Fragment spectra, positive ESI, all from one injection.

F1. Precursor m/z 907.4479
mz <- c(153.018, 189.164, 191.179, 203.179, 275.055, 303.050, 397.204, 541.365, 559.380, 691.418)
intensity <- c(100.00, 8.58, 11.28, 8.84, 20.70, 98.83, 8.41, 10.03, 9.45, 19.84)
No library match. Formula: undetermined. Observed at 308 s.

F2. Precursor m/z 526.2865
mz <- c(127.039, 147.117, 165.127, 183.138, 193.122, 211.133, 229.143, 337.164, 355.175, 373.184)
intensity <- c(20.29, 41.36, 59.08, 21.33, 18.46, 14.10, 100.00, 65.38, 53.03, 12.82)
Likely formula C23H40O12 ([M+NH4]+, ion C23H44NO12+). Likely class: Fatty Acyls. A better scan would help confirm this. Observed at 313 s.

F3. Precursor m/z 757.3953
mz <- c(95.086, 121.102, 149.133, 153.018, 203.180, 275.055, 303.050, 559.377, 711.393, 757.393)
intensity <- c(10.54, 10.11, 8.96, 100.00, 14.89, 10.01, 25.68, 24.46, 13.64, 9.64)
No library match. Candidate ion formulas, none certain: C45H57O10+, score 0.65. Top candidate: [M+H]+ of C45H56O10. Losses from the precursor: CH2O2 to 711.393. Small ions: 149.133 C11H17+, 121.102 C9H13+, 95.086 C7H11+. Observed at 309 s.

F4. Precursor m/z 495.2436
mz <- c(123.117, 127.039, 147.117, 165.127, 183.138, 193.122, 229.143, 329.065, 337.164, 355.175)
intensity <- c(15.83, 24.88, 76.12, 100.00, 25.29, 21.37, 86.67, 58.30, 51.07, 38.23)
Likely formula C22H38O12 ([M+H]+, ion C22H39O12+). Observed at 305 s.

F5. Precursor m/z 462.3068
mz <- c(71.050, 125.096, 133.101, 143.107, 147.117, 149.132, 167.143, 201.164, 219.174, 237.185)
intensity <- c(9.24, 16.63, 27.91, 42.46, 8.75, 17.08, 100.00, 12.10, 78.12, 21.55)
Likely formula C23H40O8 ([M+NH4]+, ion C23H44NO8+). Observed at 309 s.

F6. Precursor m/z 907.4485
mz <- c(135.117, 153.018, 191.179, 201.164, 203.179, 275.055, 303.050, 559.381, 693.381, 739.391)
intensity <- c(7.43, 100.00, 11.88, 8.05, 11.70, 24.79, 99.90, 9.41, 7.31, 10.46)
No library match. Formula: undetermined. Small ions: 135.117 C10H15+. Observed at 316 s.

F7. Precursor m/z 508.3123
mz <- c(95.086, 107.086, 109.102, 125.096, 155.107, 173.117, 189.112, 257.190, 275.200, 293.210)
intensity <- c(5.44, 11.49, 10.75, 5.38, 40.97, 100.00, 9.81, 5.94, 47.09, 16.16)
Peaks explained: 275.200 C18H27O2+, 189.112 C9H17O4+, 173.117 C9H17O3+, 155.107 C9H15O2+, 109.102 C8H13+, 107.086 C8H11+. Tentative composition C24H46NO10+. Observed at 327 s.

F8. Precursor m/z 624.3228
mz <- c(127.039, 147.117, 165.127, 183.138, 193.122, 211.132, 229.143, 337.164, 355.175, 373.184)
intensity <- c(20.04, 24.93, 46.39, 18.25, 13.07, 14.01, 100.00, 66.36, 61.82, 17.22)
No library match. Formula: undetermined. Small ions: 147.117 C11H15+. Observed at 327 s.

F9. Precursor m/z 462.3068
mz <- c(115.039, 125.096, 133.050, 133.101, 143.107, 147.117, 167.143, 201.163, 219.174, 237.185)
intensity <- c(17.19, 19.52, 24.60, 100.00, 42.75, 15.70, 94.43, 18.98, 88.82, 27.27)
Main product ions: 219.174 C15H23O+, 167.143 C11H19O+, 133.101 C10H13+. Likely formula C23H40O8 ([M+NH4]+, ion C23H44NO8+). Observed at 311 s.

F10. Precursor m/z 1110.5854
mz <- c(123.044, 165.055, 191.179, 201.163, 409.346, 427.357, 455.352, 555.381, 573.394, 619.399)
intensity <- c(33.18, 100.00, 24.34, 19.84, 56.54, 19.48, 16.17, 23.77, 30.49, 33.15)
Tentative composition C53H90NO23+. The selected precursor is its M+2 isotope peak. Observed at 306 s.

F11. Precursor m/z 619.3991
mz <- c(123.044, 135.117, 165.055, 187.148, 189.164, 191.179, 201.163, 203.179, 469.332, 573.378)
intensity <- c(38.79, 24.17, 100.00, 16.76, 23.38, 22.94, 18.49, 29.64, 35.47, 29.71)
Likely formula C39H54O6 ([M+H]+, ion C39H55O6+). Likely class: Prenol lipids. Observed at 330 s.
Possible structures for C39H54O6 [M+H]+ (probability): 3-O-cis-Coumaroylmaslinic acid, CC1(C)CCC2(C(=O)O)CCC3(C)C(=CCC4C5(C)CC(O)C(OC(=O)C=Cc6ccc(O)cc6)C(C)(C)C5CCC43C)C2C1: 8% | CC1CCC2(C(=O)O)CCC3(COc4ccc(C=CC(=O)O)cc4)C(=CCC4C5(C)CCC(O)C(C)(C)C5CCC43C)C2C1C: 3% | not listed: 89%

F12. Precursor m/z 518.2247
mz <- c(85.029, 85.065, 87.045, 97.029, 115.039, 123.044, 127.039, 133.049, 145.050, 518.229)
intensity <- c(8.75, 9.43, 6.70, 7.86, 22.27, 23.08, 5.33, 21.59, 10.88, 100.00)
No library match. Candidate ion formulas, none certain: C23H36NO12+, score 0.54. Small ions: 115.039 C5H7O3+, 97.029 C5H5O2+, 87.045 C4H7O2+, 85.065 C5H9O+, 85.029 C4H5O2+. Observed at 305 s.

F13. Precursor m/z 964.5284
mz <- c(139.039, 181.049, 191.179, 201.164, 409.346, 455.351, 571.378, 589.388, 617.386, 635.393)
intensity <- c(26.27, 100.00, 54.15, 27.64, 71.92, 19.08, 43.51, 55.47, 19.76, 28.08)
Likely formula C50H74O17 ([M+NH4]+, ion C50H78NO17+). Observed at 331 s.

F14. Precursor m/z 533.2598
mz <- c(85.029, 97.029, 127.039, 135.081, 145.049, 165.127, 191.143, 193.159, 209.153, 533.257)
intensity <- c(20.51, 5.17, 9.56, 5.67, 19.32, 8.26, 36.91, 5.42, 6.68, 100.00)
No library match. Candidate ion formulas, none certain: C25H41O12+, score 0.88. Top candidate: [M+H]+ of C25H40O12. Losses from the precursor: C12H20O10 to 209.153. Small ions: 127.039 C6H7O3+, 97.029 C5H5O2+, 85.029 C4H5O2+. Observed at 322 s.

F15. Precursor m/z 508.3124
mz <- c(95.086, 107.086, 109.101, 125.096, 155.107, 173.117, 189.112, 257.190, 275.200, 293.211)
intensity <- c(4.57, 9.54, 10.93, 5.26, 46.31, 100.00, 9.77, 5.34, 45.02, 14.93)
Main product ions: 173.117 C9H17O3+, 155.107 C9H15O2+. Tentative composition C24H46NO10+. Observed at 325 s.

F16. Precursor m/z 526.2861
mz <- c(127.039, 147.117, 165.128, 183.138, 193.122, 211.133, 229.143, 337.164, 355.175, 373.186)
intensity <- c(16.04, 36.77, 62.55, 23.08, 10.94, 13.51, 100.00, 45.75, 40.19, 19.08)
Likely formula C23H40O12 ([M+NH4]+, ion C23H44NO12+). Likely class: Fatty Acyls. A better scan would help confirm this. Observed at 316 s.

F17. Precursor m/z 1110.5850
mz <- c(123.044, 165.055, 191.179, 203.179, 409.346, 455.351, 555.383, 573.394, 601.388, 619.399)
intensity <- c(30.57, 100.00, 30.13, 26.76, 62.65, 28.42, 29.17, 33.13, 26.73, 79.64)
Tentative composition C56H88NO21+. This ion alone may not settle the call. Observed at 329 s.

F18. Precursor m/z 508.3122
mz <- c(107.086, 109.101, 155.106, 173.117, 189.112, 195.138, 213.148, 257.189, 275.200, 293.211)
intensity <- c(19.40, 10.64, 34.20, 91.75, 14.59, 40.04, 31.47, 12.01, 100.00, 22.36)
Tentative composition C24H46NO10+. Observed at 322 s.

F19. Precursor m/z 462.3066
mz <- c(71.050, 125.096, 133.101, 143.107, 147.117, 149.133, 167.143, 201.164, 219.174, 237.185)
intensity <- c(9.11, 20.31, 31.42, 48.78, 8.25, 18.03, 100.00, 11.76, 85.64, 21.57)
Likely formula C23H40O8 ([M+NH4]+, ion C23H44NO8+). Observed at 306 s.

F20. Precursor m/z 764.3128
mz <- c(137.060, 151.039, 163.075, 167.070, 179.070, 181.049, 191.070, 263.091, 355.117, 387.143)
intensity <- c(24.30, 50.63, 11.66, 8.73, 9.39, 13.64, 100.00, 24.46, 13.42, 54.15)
Fragment formulas: 387.143 C21H23O7+, 263.091 C14H15O5+, 191.070 C11H11O3+, 181.049 C9H9O4+, 151.039 C8H7O3+, 137.060 C8H9O2+. Tentatively COc1cc(C2OC(c3cc(OC)c(OC(CO)C(O)c4ccc(OC5OC(CO)C(O)C(O)C5O)c(OC)c4)c(OC)c3)C3COCC23)ccc1O or a related isomer (C37H46O16, [M+NH4]+). Likely class: Lignan glycosides. Observed at 306 s.

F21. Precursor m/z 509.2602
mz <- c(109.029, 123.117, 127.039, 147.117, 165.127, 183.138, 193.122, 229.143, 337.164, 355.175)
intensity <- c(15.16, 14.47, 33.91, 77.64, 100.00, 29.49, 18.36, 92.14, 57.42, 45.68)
Main product ions: 337.164 C18H25O6+, 229.143 C12H21O4+, 165.127 C11H17O+, 147.117 C11H15+. Tentative composition C24H37N4O8+. Observed at 315 s.

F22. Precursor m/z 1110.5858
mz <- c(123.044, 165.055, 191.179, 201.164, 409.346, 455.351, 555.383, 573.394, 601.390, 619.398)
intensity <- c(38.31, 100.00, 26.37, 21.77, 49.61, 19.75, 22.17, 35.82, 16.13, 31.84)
Tentative composition C53H90NO23+. The selected precursor is its M+2 isotope peak. Observed at 305 s.

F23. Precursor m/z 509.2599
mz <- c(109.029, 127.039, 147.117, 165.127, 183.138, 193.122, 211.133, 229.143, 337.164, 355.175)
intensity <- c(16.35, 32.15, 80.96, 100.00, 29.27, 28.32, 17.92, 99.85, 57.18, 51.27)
Fragment formulas: 337.164 C18H25O6+, 229.143 C12H21O4+, 165.127 C11H17O+, 147.117 C11H15+. Tentative composition C24H37N4O8+. Observed at 313 s.

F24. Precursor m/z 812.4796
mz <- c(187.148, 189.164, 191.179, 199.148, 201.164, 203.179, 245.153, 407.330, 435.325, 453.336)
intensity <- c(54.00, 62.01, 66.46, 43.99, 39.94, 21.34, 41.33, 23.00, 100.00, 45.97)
Peaks explained: 453.336 C30H45O3+, 435.325 C30H43O2+, 199.148 C15H19+, 191.179 C14H23+, 189.164 C14H21+, 187.148 C14H19+. Likely Wedelin, CC1(C)CCC2(C(=O)OC3OC(CO)C(O)C(O)C3O)CCC3(C)C(=CCC4C5(C)CCC(OC6OC(C(=O)O)C(O)C(O)C6O)C(C)(C)C5CCC43C)C2C1 or a close isomer (C42H66O14, [M+NH4]+). Likely class: Prenol lipids. Observed at 327 s.

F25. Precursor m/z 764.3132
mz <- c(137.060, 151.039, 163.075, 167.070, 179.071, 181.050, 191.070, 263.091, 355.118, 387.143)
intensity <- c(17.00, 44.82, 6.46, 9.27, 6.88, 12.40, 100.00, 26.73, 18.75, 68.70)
Tentatively COc1cc(C2OC(c3cc(OC)c(OC(CO)C(O)c4ccc(OC5OC(CO)C(O)C(O)C5O)c(OC)c4)c(OC)c3)C3COCC23)ccc1O or a related isomer (C37H46O16, [M+NH4]+). Likely class: Lignan glycosides. Observed at 308 s.

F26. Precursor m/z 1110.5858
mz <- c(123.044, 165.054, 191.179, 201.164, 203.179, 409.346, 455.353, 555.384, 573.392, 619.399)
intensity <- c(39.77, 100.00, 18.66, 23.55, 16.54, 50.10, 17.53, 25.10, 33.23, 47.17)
Tentative composition C56H88NO21+. This ion alone may not settle the call. Observed at 326 s.

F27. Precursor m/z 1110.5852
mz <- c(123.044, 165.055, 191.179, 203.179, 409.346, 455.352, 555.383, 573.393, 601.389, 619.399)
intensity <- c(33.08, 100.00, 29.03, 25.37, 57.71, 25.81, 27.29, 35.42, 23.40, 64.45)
Tentative composition C56H88NO21+. This ion alone may not settle the call. Observed at 328 s.

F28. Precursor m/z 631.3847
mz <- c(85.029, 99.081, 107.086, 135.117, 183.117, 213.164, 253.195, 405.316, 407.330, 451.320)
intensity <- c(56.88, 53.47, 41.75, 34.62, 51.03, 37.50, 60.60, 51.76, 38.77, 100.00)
Tentative composition C36H55O9+. Observed at 329 s.

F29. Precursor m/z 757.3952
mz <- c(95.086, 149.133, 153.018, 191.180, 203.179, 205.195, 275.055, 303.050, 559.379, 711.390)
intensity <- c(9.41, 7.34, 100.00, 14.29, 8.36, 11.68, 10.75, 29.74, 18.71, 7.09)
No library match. Candidate ion formulas, none certain: C45H57O10+, score 0.66. Top candidate: [M+H]+ of C45H56O10. If C45H57O10+: assigned ions: 303.050 C15H11O7+, 153.018 C7H5O4+. Observed at 319 s.

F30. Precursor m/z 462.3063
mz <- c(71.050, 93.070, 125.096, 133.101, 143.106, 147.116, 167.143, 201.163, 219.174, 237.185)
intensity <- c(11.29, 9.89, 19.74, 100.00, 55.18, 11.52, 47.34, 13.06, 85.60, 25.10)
Likely formula C23H40O8 ([M+NH4]+, ion C23H44NO8+). Observed at 307 s.

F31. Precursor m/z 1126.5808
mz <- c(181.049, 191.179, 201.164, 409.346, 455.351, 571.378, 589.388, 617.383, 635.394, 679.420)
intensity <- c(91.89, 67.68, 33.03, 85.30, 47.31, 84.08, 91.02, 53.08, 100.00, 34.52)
Tentative composition C56H88NO22+. This ion alone may not settle the call. Observed at 322 s.

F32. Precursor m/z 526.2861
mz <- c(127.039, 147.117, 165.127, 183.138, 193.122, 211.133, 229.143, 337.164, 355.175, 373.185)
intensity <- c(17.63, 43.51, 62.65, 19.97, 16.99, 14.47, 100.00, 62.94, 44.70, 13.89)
Likely formula C23H40O12 ([M+NH4]+, ion C23H44NO12+). A better scan would help confirm this. Observed at 315 s.

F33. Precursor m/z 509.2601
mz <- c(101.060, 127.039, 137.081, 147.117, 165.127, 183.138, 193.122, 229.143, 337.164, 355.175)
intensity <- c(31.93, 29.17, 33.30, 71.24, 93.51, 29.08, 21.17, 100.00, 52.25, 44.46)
Fragments: 229.143 C12H21O4+, 165.127 C11H17O+. Tentative composition C24H37N4O8+. Observed at 307 s.

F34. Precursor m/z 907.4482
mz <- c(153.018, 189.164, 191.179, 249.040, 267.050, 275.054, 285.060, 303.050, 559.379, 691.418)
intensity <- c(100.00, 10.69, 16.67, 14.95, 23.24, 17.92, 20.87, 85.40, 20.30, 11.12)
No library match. Formula: undetermined. Observed at 319 s.

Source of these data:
Sample origin: Sanguisorba minor
Mass spectrometer: Orbitrap Fusion
Study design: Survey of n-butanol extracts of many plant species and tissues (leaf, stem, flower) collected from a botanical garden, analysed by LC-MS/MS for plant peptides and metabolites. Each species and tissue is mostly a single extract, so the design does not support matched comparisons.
Setting: botanical garden, adult live plants
Material: leaf
Title: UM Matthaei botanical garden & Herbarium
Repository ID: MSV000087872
